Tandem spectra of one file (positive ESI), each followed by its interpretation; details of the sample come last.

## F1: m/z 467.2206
120.080 <42> = C8H10N+
132.076 <3>
147.052 <3>
203.078 <53>
203.106 <11>
273.165 <11> = C21H21+ loss of C2H14N2O6S
317.149 <100> = C17H21N2O4+ loss of C6H14O2S
421.192 <71> = C22H31NO5S+•
449.207 <11>
Best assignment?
Tentatively COC(=O)C(CSC1CCCCO1)NC(=O)C(Cc1ccccc1)NC(=O)OC(C)(C)C or a related isomer (C23H34N2O6S, [M+H]+). RT = 846 s.
Structure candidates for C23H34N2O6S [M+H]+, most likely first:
  COC(=O)C(CSC1CCCCO1)NC(=O)C(Cc1ccccc1)NC(=O)OC(C)(C)C 65%
  none of these 35%

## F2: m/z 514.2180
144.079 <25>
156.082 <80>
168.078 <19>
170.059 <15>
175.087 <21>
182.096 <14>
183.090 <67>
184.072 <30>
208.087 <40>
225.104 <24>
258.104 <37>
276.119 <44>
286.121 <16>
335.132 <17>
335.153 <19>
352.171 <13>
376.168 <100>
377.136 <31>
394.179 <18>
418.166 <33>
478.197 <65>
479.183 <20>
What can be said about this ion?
Precursor loses H2O + NH3 to 479.183, 2 H2O to 478.197. No confident formula. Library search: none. RT = 851 s

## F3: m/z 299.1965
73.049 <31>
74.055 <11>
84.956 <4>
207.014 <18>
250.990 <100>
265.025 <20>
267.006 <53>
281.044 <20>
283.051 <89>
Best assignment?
The ion is C15H27N2O4+. This ion alone may not settle the call. Some main peaks are unassigned, so the spectrum may be mixed. RT = 856 s

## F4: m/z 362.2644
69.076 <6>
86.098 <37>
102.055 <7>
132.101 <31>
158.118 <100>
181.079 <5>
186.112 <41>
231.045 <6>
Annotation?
Fragments with one fitting formula: 158.118 C8H16NO2+, 102.055 C4H8NO2+. No confident formula. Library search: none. RT = 856 s

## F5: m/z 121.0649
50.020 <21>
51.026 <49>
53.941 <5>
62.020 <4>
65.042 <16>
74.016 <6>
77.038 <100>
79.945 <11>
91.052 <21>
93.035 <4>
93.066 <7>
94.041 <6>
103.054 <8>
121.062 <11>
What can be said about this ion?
Best ion formula, uncertain: C8H9O+. This spectrum alone may not be enough to confirm it. RT = 857 s

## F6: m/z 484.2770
84.044 <21> = C4H6NO+
86.097 <3>
86.106 <10>
101.068 <14>
101.076 <4>
132.101 <25> = C6H14NO2+
197.128 <100>
225.126 <16> = C14H15N3+•
242.151 <19> = C11H20N3O3+
243.131 <25> = C6H19N4O6+
353.172 <17> = C17H25N2O6+ loss of C5H13N3O
353.189 <40>
What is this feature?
Best ion formula, uncertain: C22H38N5O7+. This scan alone may not settle the call. RT = 857 s

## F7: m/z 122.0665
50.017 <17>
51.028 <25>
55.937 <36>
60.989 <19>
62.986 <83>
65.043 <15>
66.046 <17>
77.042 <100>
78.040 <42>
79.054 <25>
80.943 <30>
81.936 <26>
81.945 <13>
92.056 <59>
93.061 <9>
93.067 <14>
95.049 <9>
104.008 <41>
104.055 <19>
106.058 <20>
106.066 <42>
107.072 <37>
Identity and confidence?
Precursor loses CH2O to 92.056. No confident formula. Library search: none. RT = 858 s

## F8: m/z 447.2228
84.047 <10>
86.095 <6>
86.102 <3>
103.053 <3>
120.082 <100> = C8H10N+
149.022 <8>
197.126 <10> = C5H17N4O4+
207.031 <5>
223.068 <12> = C5H11N4O6+
223.104 <58> = C6H15N4O5+
341.005 <2>
341.026 <10>
343.030 <4>
372.184 <9>
Which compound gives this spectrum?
C22H31N4O6+; most likely C22H30N4O6 as [M+H]+. No structure assigned. Likely class: Polypeptides. RT = 860 s

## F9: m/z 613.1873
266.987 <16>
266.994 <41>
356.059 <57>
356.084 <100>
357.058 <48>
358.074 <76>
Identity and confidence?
Candidate ion formulas, none certain: C26H33N2O15+, score 0.18. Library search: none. RT = 861 s

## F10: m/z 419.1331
57.080 <2>
71.084 <2>
71.091 <7>
85.099 <4>
85.103 <5>
121.028 <8> = C7H5O2+
149.024 <100> = C8H5O3+
181.060 <15>
401.133 <20>
Which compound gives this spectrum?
Best ion formula, uncertain: C21H23O9+. RT = 863 s

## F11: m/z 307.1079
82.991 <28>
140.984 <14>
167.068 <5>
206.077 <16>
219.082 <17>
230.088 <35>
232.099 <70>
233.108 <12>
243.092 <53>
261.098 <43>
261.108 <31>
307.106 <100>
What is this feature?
Precursor loses CH2O2 + H2O to 243.092, C2H2O3 to 233.108. No confident formula. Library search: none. RT = 864 s

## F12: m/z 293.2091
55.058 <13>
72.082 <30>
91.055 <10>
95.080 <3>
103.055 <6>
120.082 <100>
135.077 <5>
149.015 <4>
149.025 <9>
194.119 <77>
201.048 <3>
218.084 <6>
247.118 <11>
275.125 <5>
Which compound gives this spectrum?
Fragments with one fitting formula: 91.055 C7H7+. No confident formula. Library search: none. RT = 865 s

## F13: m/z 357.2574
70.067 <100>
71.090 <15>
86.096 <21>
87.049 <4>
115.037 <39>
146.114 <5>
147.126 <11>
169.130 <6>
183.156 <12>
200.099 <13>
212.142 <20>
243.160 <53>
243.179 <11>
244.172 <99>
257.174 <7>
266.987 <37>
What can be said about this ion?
Best ion formula, uncertain: C18H34N3O4+. What was isolated is the M+1 isotope of that ion. RT = 868 s

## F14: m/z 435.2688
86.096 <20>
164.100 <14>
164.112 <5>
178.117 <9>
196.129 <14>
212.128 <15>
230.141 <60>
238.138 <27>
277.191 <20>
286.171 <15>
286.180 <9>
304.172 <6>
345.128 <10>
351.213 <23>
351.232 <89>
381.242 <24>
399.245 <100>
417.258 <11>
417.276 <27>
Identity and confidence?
Fragments with one fitting formula: 86.096 C5H12N+. Candidate ion formulas, none certain: C24H39N2O3S+, score 0.11. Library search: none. RT = 870 s

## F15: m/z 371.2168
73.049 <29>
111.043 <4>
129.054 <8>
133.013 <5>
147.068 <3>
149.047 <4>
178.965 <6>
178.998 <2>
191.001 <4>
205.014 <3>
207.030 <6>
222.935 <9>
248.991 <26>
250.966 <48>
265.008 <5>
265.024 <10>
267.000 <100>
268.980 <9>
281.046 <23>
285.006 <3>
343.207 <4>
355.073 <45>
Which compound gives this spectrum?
Reads as siloxane background ion. RT = 870 s

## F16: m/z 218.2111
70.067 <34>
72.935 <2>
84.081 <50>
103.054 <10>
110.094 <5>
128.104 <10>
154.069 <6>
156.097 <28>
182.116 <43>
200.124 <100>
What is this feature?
No confident formula. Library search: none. RT = 872 s

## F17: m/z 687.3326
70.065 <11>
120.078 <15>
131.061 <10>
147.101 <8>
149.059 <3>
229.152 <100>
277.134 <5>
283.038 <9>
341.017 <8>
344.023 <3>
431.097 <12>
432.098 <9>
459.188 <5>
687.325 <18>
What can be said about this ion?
Fragments with one fitting formula: 131.061 C8H7N2+, 70.065 C4H8N+. No confident formula. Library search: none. RT = 873 s

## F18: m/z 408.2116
60.049 <8>
86.097 <100> = C5H12N+
120.079 <16>
121.088 <11>
149.022 <8>
166.084 <17>
197.125 <7>
197.140 <18>
198.134 <18>
225.114 <5>
225.133 <15> = C9H21O6+ loss of C11H9N3
What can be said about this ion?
C20H30N3O6+; most likely C20H29N3O6 as [M+H]+. No structure assigned. RT = 874 s.
Structure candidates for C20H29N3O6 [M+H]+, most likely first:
  Leu-Glu-Phe, CC(C)CC(N)C(=O)NC(CCC(=O)O)C(=O)NC(Cc1ccccc1)C(=O)O 20%
  Ile-Glu-Phe, CCC(C)C(N)C(=O)NC(CCC(=O)O)C(=O)NC(Cc1ccccc1)C(=O)O 4%
  none of these 76%

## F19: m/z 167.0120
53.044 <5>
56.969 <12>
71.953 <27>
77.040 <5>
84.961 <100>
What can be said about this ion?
Reads as calcium adduct ion (CaC5H7N2O2+). RT = 877 s

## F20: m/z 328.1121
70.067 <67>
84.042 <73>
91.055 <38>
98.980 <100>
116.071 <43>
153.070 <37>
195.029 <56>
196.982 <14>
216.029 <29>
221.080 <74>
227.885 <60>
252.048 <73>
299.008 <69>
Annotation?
Fragments with one fitting formula: 116.071 C5H10NO2+, 91.055 C7H7+. No confident formula. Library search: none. RT = 877 s

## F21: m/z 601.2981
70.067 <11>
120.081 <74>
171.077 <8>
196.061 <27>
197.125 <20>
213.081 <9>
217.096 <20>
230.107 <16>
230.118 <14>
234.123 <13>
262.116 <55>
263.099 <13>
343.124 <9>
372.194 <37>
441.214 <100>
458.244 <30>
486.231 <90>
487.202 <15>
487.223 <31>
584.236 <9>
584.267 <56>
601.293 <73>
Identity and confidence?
Fragments with one fitting formula: 120.081 C8H10N+. Candidate ion formulas, none certain: C32H40F3N4O4+, score 0.09. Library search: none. RT = 878 s

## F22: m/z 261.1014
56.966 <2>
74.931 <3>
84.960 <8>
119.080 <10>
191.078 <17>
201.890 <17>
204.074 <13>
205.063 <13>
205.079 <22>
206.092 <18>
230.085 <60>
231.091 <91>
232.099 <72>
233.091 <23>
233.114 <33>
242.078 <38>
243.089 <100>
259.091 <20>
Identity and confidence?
C17H13N2O+; most likely C17H12N2O as [M+H]+. No structure assigned. RT = 880 s

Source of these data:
Source given for the study: vinegar
Mass spectrometer: Agilent 5977B,  TripleTOF5600
Material: commercial vinegar
Project: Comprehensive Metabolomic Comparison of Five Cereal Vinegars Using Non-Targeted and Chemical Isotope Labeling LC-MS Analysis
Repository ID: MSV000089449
